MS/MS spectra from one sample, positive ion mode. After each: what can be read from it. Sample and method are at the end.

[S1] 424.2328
strong (>30%): 155.071 [C8H11O3+] 305.139 [C17H21O5+]
medium (5-30%): 127.076 [C7H11O2+] 95.049 [C6H7O+] 277.144 [C16H21O4+] 97.065 [C6H9O+] 115.076 [C6H11O2+] 85.065 [C5H9O+] 107.967 229.066
weak (<5%): 94.996
Result: C22H34NO7+; most likely C22H30O7 as [M+NH4]+. No structure assigned. This scan alone may not settle the call. Eluted at 5.0 min.

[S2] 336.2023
strong (>30%): 97.065 [C6H9O+] 101.060 [C5H9O2+] 115.075 [C6H11O2+] 123.081 109.065 [C7H9O+] 125.060 [C7H9O2+]
medium (5-30%): 99.044 [C5H7O2+] 169.086 [C9H13O3+] 95.086 [C7H11+] 111.044 [C6H7O2+] 59.050 [C3H7O+] 275.074 73.065 [C4H9O+] 127.076 [C7H11O2+] 113.060 [C6H9O2+] 137.097 [C9H13O+] 111.081 [C7H11O+] 57.034 [C3H5O+] 139.076 [C8H11O2+] 145.049 [C6H9O4+] 69.070 [C5H9+] 107.967 165.091 [C10H13O2+] 121.101 [C9H13+] 69.034 [C4H5O+] 95.049 [C6H7O+] 276.075 83.049 [C5H7O+]
Result: C15H30NO7+; most likely C15H26O7 as [M+NH4]+. No structure assigned. Eluted at 5.3 min.

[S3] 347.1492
strong (>30%): 305.139 [C17H21O5+ loss of C2H2O] 259.133 [C16H19O3+ loss of C3H4O3] 217.086 [C13H13O3+] 287.128 [C17H19O4+ loss of C2H4O2]
medium (5-30%): 205.123 [C13H17O2+] 169.086 [C9H13O3+] 241.123 [C16H17O2+] 219.102 [C13H15O3+] 205.087 [C12H13O3+] 261.148 [C16H21O3+ loss of C3H2O3] 189.091 [C12H13O2+] 177.055 [C10H9O3+] 99.044 [C5H7O2+] 175.075 [C11H11O2+] 109.065 [C7H9O+] 217.123 [C14H17O2+] 97.065 [C6H9O+] 123.081 231.139 [C15H19O2+] 306.143 244.069 165.091 [C10H13O2+] 243.138 [C16H19O2+] 235.097 [C13H15O4+] 261.076 [C14H13O5+ loss of C5H10O] 262.079 218.093 260.137
Result: [M+H]+ of C19H22O6; a weak lead is C=C(C)C1(O)OC2CC3(C)OC(=CC3=O)C(C)=CC3OC(=O)C1(C)C32 or something close to it. Eluted at 5.0 min.

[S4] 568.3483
strong (>30%): 89.060 [C4H9O2+] 121.065 [C8H9O+] 105.070 [C8H9+] 133.086 [C6H13O3+]
medium (5-30%): 165.091 [C10H13O2+] 147.081 [C10H11O+] 87.044 [C4H7O2+] 269.153 131.086 [C10H11+] 177.113 [C8H17O4+] 119.049 [C8H7O+] 149.096 [C10H13O+]
weak (<5%): 184.100 160.087 176.828 236.884 93.070 97.065 187.863 57.945
Result: C30H50NO9+; most likely C30H46O9 as [M+NH4]+. No structure assigned. Eluted at 5.1 min.
Structure candidates for C30H46O9 [M+NH4]+, most likely first: CC(c1ccccc1)c1ccc(OCCOCCOCCOCCOCCOCCOCCOCCO)cc1 (in silico) (0.10); not listed (0.90)

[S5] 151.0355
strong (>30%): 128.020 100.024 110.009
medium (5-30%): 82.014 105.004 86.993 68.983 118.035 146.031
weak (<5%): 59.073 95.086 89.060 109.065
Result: Likely magnesium adduct ion: MgC5H7N2O2+. Eluted at 5.0 min.

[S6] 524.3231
strong (>30%): 89.060 121.065 [C8H9O+] 105.070 [C8H9+] 133.086 165.092 [C10H13O2+]
medium (5-30%): 147.081 [C10H11O+] 131.086 [C10H11+] 269.154 [C18H21O2+] 87.044 [C4H7O2+] 209.117 [C12H17O3+] 119.050 [C8H7O+] 122.068 225.127 [C16H17O+] 149.096 [C10H13O+] 106.074
weak (<5%): 301.058 93.070 97.065 453.242 90.063 150.892
Result: Best ion formula, uncertain: C28H46NO8+. Eluted at 5.1 min.

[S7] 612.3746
strong (>30%): 89.060 [C4H9O2+] 121.065 [C8H9O+] 105.070 [C8H9+] 133.086 [C6H13O3+]
medium (5-30%): 147.081 [C10H11O+] 87.044 [C4H7O2+] 165.091 [C10H13O2+] 131.086 [C10H11+] 223.113 [C16H15O+] 269.153 119.049 [C8H7O+] 149.097 [C10H13O+]
weak (<5%): 145.065 [C10H9O+] 73.065 [C4H9O+] 225.129 93.070 [C7H9+] 122.069 91.054 135.080
Result: C32H54NO10+; most likely C32H50O10 as [M+NH4]+. No structure assigned. Eluted at 5.1 min.
Structure candidates for C32H50O10 [M+NH4]+, most likely first: CC(c1ccccc1)c1ccc(OCCOCCOCCOCCOCCOCCOCCOCCOCCO)cc1 (in silico) (0.09); OCCOCCOCCOCCOCCOCCOCCOCCOCCOc1ccccc1CCc1ccccc1 (in silico) (0.03); not listed (0.88)

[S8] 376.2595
strong (>30%): 376.260 [C21H34N3O3+ (precursor)]
medium (5-30%): 302.187 [C17H24N3O2+ loss of C4H10O] 293.184 209.129 [C11H17N2O2+] 57.070 [C4H9+] 303.190
weak (<5%): 292.203 [C16H26N3O2+ loss of C5H8O] 294.190 358.249 [C21H32N3O2+ loss of H2O] 275.174 219.112 [C12H15N2O2+] 209.147 359.252 57.068 260.078 210.132 250.207 91.888 220.124 67.039 52.965 77.924
Result: Tentatively CC(C)(C)C(=O)Nc1cc(NC(=O)C(C)(C)C)cc(NC(=O)C(C)(C)C)c1 (C21H33N3O3, [M+H]+). This scan alone may not settle the call. Eluted at 4.9 min.
Structure candidates for C21H33N3O3 [M+H]+, most likely first: CC(C)(C)C(=O)Nc1cc(NC(=O)C(C)(C)C)cc(NC(=O)C(C)(C)C)c1 (0.50); N-[3,5-bis(2-methylbutanoylamino)phenyl]-2-methylbutanamide, CCC(C)C(=O)Nc1cc(NC(=O)C(C)CC)cc(NC(=O)C(C)CC)c1 (0.09); CC(C)(C)C(=O)Nc1ccc(NC(=O)C(C)(C)C)c(NC(=O)C(C)(C)C)c1 (0.03); not listed (0.38)

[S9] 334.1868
strong (>30%): 150.063 149.060 [C9H9O2+] 97.065 [C6H9O+] 275.074 115.076 [C6H11O2+] 101.060 [C5H9O2+] 113.060 [C6H9O2+]
medium (5-30%): 109.065 [C7H9O+] 99.044 [C5H7O2+] 123.081 95.086 [C7H11+] 111.081 [C7H11O+] 169.087 [C9H13O3+] 69.070 [C5H9+] 317.122 151.065 139.076 [C8H11O2+] 164.921 131.071 [C6H11O3+] 55.055 [C4H7+] 289.179 111.044 [C6H7O2+] 57.034 [C3H5O+] 105.034 [C7H5O+] 125.060 [C7H9O2+] 81.070 [C6H9+] 137.097 [C9H13O+] 83.085 [C6H11+]
Result: Best ion formula, uncertain: C15H28NO7+. Eluted at 5.3 min.

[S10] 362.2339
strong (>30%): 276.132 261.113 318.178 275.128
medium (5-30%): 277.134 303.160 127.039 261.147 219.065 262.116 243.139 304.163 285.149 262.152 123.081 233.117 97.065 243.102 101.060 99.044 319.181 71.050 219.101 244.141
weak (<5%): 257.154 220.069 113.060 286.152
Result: Precursor loses C3H9N to 303.160. Fragments with one fitting formula: 127.039 C6H7O3+, 101.060 C5H9O2+, 99.044 C5H7O2+, 97.065 C6H9O+, 71.050 C4H7O+. Eluted at 5.2 min.

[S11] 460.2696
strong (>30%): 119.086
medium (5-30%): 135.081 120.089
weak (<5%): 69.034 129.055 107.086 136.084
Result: Fragments with one fitting formula: 135.081 C9H11O+, 119.086 C9H11+. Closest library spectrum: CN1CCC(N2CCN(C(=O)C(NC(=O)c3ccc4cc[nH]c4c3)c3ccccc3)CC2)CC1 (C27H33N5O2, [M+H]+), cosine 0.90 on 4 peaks; too weak to name it. Eluted at 5.1 min.

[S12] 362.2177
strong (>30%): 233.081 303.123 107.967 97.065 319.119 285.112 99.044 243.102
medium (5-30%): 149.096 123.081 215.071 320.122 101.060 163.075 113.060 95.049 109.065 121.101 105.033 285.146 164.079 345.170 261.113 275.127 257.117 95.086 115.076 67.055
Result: Best ion formula, uncertain: C17H32NO7+. Much of the strong signal is not assigned to this ion. Eluted at 4.9 min.

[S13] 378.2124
strong (>30%): 97.065 [C6H9O+] 127.039 [C6H7O3+] 57.034 [C3H5O+] 99.044 [C5H7O2+] 85.065 [C5H9O+] 115.076 [C6H11O2+] 71.049 [C4H7O+] 113.060 [C6H9O2+] 101.060 [C5H9O2+] 141.091 [C8H13O2+] 123.081 55.055 [C4H7+] 111.081 [C7H11O+]
medium (5-30%): 155.071 [C8H11O3+] 95.049 [C6H7O+] 131.070 [C6H11O3+] 73.065 [C4H9O+] 59.050 [C3H7O+] 83.049 [C5H7O+] 95.086 [C7H11+] 109.065 [C7H9O+] 85.029 [C4H5O2+] 67.054 [C5H7+] 69.070 [C5H9+] 69.034 [C4H5O+] 142.099 55.018 [C3H3O+] 305.139
Result: C17H32NO8+; most likely C17H28O8 as [M+NH4]+. No structure assigned. Eluted at 5.0 min.

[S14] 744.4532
strong (>30%): 89.060 [C4H9O2+] 121.065 [C8H9O+] 105.070 [C8H9+] 133.086 [C6H13O3+]
medium (5-30%): 147.080 [C10H11O+] 87.044 [C4H7O2+] 131.086 [C10H11+] 149.097 [C10H13O+] 165.092 [C10H13O2+] 269.155 [C18H21O2+] 177.112 [C8H17O4+] 119.050 [C8H7O+]
weak (<5%): 73.065 225.128 106.073 122.069
Result: C38H66NO13+; most likely C38H62O13 as [M+NH4]+. No structure assigned. Eluted at 5.1 min.

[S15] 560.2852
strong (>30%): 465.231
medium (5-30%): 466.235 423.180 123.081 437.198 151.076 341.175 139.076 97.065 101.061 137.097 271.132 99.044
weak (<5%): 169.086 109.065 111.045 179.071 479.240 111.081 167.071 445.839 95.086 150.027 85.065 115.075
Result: Fragments with one fitting formula: 151.076 C9H11O2+, 137.097 C9H13O+, 99.044 C5H7O2+, 97.065 C6H9O+. Eluted at 5.0 min.

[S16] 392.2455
strong (>30%): 105.070 [C8H9+] 121.065 [C8H9O+] 149.024 [C8H5O3+] 261.113 [C15H17O4+] 89.060 165.091 [C10H13O2+]
medium (5-30%): 376.260 262.116 133.086 289.107 97.065 [C6H9O+] 271.154 [C14H23O5+] 305.104 113.060 [C6H9O2+] 123.081 71.086 [C5H11+] 101.060 [C5H9O2+] 209.117 [C12H17O3+] 57.070 [C4H9+] 106.074 93.070 [C7H9+] 99.045 [C5H7O2+] 65.992
Result: Best ion formula, uncertain: C22H34NO5+. Eluted at 5.1 min.

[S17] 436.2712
strong (>30%): 105.070 [C8H9+] 121.065 [C8H9O+] 89.060 133.086 261.112 [C15H17O4+] 165.092 [C10H13O2+] 289.106
medium (5-30%): 99.044 [C5H7O2+] 97.065 [C6H9O+] 209.118 [C12H17O3+] 123.081 315.181 [C16H27O6+] 106.074 227.127 321.133 [C17H21O6+] 93.070 [C7H9+] 101.085 89.984 306.780 54.075
weak (<5%): 65.994
Result: C24H38NO6+; most likely C24H34O6 as [M+NH4]+. No structure assigned. Eluted at 5.1 min.
Structure candidates for C24H34O6 [M+NH4]+, most likely first: CC(c1ccccc1)c1ccc(OCCOCCOCCOCCOCCO)cc1 (in silico) (0.10); not listed (0.90)

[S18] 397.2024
strong (>30%): 379.191 [C24H27O4+ loss of H2O]
medium (5-30%): 337.146 107.967 97.065 [C6H9O+] 341.176 [C21H25O4+ loss of C3H4O] 380.195 295.098 [C18H15O4+] 123.081 209.079 123.042 113.060 [C6H9O2+] 336.136 99.044 [C5H7O2+] 69.045 267.140 121.101 [C9H13+] 309.149 [C20H21O3+ loss of C4H8O2] 127.039 [C6H7O3+] 111.080 [C7H11O+] 95.086 [C7H11+] 295.131 195.100 155.070 [C8H11O3+] 79.054 [C6H7+] 85.065 [C5H9O+] 175.817
weak (<5%): 209.150 107.086 [C8H11+]
Result: C24H29O5+; most likely C24H28O5 as [M+H]+. No structure assigned. Eluted at 5.0 min.

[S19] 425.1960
strong (>30%): 337.144 [C21H21O4+ loss of C4H8O2] 383.149 [C22H23O6+ loss of C3H6]
medium (5-30%): 338.149 425.196 [C25H29O6+ (precursor)] 352.167 [C22H24O4+•] 367.118 [C21H19O6+ loss of C4H10] 384.152 382.141 287.156
weak (<5%): 407.186 [C25H27O5+ loss of H2O] 89.060 329.959 341.103 285.147 262.161 97.065
Result: Best ion formula, uncertain: C25H29O6+. Eluted at 5.3 min.

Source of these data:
Organism: Homo sapiens
Instrument: Q Exactive
Method: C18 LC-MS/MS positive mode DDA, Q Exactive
Treatment: peroxymonosulfate bleaching
Material: tooth crown (enamel and dentin)
Project: phase 3 300 human teeth samples
